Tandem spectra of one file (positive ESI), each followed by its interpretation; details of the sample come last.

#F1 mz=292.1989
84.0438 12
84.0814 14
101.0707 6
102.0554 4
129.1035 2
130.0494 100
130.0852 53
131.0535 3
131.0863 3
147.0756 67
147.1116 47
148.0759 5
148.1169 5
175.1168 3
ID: Low-mass fragments fit 101.0707 C4H9N2O+, 84.0814 C5H10N+. Formula: undetermined. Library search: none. tR 0.2 min.

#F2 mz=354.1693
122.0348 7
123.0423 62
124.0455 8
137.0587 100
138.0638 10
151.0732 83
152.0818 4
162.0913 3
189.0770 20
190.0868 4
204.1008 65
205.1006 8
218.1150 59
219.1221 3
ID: Tentative composition C21H24NO4+. tR 4.0 min.
Peak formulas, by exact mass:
  m/z 218.1150 C13H16NO2+ (C8H8O2 lost)
  m/z 205.1006 C16H13+ (C5H11NO4 lost)
  m/z 204.1008 C12H14NO2+ (C9H10O2 lost)
  m/z 190.0868 C11H12NO2+ (C10H12O2 lost)
  m/z 151.0732 C9H11O2+
  m/z 137.0587 C8H9O2+
  m/z 123.0423 C7H7O2+

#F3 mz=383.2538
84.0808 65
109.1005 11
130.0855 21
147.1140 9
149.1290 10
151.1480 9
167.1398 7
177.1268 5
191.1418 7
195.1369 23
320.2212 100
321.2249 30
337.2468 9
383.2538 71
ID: Formula candidates: C20H35N2O5+ (score 0.82, explains 86%). The first would be C20H34N2O5 as [M+H]+. If C20H35N2O5+: peaks explained: 337.2468 C19H33N2O3+, 320.2212 C19H30NO3+, 195.1369 C12H19O2+, 191.1418 C13H19O+, 177.1268 C12H17O+, 151.1480 C11H19+, 149.1290 C6H17N2O2+, 130.0855 C6H12NO2+, 109.1005 C8H13+, 84.0808 C5H10N+. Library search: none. tR 4.4 min.

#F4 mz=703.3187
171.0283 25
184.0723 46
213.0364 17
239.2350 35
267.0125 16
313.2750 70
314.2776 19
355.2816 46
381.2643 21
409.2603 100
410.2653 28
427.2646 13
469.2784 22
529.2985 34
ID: Formula candidates: C33H51O16+ (score 0.21, explains 100%). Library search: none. tR 8.1 min.

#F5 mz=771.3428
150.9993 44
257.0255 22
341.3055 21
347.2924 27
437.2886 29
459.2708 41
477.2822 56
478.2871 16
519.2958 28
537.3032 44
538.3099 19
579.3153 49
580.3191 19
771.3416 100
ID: Tentative composition C35H56NaO17+. tR 8.6 min.
Peak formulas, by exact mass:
  m/z 771.3416 C35H56NaO17+ precursor
  m/z 341.3055 C21H41O3+
  m/z 150.9993 C5H4NaO4+

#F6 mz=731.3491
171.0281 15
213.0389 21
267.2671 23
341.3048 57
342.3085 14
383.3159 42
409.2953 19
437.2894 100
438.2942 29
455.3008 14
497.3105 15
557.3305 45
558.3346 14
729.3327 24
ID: Tentative composition C35H55O16+. tR 8.6 min.
Peak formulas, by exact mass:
  m/z 557.3305 C29H49O10+ (C6H6O6 lost)
  m/z 497.3105 C27H45O8+
  m/z 455.3008 C25H43O7+
  m/z 437.2894 C25H41O6+
  m/z 409.2953 C24H41O5+
  m/z 383.3159 C23H43O4+
  m/z 341.3048 C21H41O3+
  m/z 267.2671 C18H35O+
  m/z 213.0389 C9H9O6+
  m/z 171.0281 C7H7O5+

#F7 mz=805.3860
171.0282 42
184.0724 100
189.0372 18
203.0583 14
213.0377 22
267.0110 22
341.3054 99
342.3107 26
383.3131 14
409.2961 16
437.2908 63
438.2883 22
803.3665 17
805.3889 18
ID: Formula: undetermined. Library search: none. tR 8.7 min.

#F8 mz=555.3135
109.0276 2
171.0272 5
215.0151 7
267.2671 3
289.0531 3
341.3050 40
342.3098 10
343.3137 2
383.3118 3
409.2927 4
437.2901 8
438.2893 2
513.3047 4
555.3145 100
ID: Formula candidates: C27H48NaO10+ (score 0.09, explains 96%). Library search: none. tR 8.9 min.

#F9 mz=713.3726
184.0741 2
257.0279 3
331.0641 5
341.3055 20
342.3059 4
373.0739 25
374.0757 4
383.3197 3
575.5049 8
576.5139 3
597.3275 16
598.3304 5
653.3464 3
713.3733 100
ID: Mass differences fit C2H4O2 to 653.3464. Formula: undetermined. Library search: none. tR 9.3 min.

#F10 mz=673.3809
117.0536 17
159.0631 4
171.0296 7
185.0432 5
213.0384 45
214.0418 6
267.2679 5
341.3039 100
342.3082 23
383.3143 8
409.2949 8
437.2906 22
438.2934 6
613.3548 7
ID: Low-mass fragments fit 117.0536 C5H9O3+. Formula candidates: C34H57O13+ (score 0.16, explains 97%). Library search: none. tR 9.3 min.

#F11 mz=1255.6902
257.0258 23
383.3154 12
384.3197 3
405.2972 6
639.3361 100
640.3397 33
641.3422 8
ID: Tentative composition C62H104NaO24+. Another ion of the same compound would help confirm this. Much of the strong signal is not assigned to this ion. tR 9.4 min.

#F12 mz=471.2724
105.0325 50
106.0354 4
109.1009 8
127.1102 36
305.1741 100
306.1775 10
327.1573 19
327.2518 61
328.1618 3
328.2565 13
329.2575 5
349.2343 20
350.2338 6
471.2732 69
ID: Tentative composition C26H40NaO6+. tR 9.5 min.
Peak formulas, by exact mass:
  m/z 471.2732 C26H40NaO6+ precursor
  m/z 327.1573 C18H24NaO4+ (C8H16O2 lost)
  m/z 127.1102 C8H15O+
  m/z 109.1009 C8H13+
  m/z 105.0325 C7H5O+
Chance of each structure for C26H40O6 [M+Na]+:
  2,3-di(octanoyloxy)propyl benzoate, CCCCCCCC(=O)OCC(COC(=O)c1ccccc1)OC(=O)CCCCCCC 0.39
  other 0.61

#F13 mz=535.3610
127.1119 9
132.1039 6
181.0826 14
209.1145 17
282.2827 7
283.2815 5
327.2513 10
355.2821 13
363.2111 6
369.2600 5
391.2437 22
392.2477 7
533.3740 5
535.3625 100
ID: Tentative composition C29H52NaO7+. tR 9.6 min.
Peak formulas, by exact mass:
  m/z 535.3625 C29H52NaO7+ precursor
  m/z 391.2437 C21H36NaO5+ (C8H16O2 lost)
  m/z 363.2111 C19H32NaO5+ (C10H20O2 lost)
  m/z 181.0826 C8H14NaO3+
  m/z 127.1119 C8H15O+

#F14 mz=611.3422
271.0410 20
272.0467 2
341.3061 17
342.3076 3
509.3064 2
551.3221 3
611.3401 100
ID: Mass differences fit C2H4O2 to 551.3221. Formula candidates: C32H51O11+ (score 0.14, explains 100%). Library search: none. tR 9.6 min.

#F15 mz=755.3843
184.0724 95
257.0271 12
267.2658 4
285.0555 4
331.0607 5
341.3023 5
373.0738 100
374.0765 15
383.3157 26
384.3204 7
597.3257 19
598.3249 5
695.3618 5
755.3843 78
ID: Formula candidates: C38H59O15+ (score 0.23, explains 97%). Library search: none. tR 9.6 min.

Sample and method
Source given for the study: food metagenome
MS platform: maXis
Study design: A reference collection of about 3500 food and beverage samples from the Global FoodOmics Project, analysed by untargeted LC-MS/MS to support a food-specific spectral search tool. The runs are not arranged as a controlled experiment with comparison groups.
Extract: ethanol
Material: food and beverage
Method: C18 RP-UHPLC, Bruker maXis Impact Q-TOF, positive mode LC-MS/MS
Dataset: Global Foodomics dataset 3500
Accession: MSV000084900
